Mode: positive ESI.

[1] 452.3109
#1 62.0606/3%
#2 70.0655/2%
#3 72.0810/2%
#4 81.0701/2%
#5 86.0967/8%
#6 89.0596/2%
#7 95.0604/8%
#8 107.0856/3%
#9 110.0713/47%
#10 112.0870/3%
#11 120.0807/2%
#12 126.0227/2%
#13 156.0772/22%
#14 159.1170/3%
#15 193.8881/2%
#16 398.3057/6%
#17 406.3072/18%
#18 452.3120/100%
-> Tentative composition C24H42N3O5+. RT 4.0 min.
Peak assignments: 452.3120 precursor | 406.3072 C23H40N3O3+ loss of CH2O2 | 159.1170 C12H15+ | 156.0772 C6H10N3O2+ | 120.0807 C8H10N+ | 112.0870 C5H10N3+ | 110.0713 C5H8N3+ | 107.0856 C8H11+ | 95.0604 C5H7N2+ | 86.0967 C5H12N+ | 81.0701 C6H9+ | 72.0810 C4H10N+ | 70.0655 C4H8N+ | 62.0606 C2H8NO+
Candidates for C24H41N3O5 [M+H]+, with the chance of each: 0.21 O=C(O)CCCCCCCCCCCCCCCCC(=O)NC(Cc1cnc[nH]1)C(=O)O (in silico) | 0.79 other

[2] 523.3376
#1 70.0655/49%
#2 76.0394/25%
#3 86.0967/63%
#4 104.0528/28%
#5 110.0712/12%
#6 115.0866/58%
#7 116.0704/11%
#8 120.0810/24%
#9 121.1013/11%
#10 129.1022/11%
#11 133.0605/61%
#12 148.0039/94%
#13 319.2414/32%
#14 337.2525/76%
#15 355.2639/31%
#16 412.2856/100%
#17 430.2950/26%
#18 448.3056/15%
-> Likely formula C28H46N2O7 ([M+H]+, ion C28H47N2O7+). RT 4.0 min.
Peak assignments: 448.3056 C26H42NO5+ loss of C2H5NO2 | 430.2950 C26H40NO4+ loss of C2H7NO3 | 412.2856 C26H38NO3+ | 355.2639 C24H35O2+ | 133.0605 C4H9N2O3+ | 129.1022 C6H13N2O+ | 121.1013 C9H13+ | 120.0810 C8H10N+ | 116.0704 C5H10NO2+ | 115.0866 C5H11N2O+ | 86.0967 C5H12N+ | 76.0394 C2H6NO2+ | 70.0655 C4H8N+
Candidates for C28H46N2O7 [M+H]+, with the chance of each: 0.16 CC(CCC(=O)NCC(=O)NCC(=O)O)C1CCC2C3C(O)C(O)C4CC(O)CCC4(C)C3CCC12C (in silico) | 0.05 CC(CCC(=O)NCC(=O)O)C1CCC2C3C(O)CC4CC(O)CCC4(C)C3CC(NCC(=O)O)C12C | 0.79 other

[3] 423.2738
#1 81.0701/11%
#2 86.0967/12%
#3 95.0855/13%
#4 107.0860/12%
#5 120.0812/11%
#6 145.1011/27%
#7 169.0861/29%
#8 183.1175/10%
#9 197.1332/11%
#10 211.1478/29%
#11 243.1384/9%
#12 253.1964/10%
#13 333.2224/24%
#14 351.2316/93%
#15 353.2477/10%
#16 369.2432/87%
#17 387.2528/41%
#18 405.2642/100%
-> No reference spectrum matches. No confident formula. Mass differences fit H2O to 405.2642, 2 H2O to 387.2528, 3 H2O to 369.2432. Low-mass fragments fit 145.1011 C11H13+, 120.0812 C8H10N+, 107.0860 C8H11+, 95.0855 C7H11+, 86.0967 C5H12N+, 81.0701 C6H9+. RT 4.0 min.
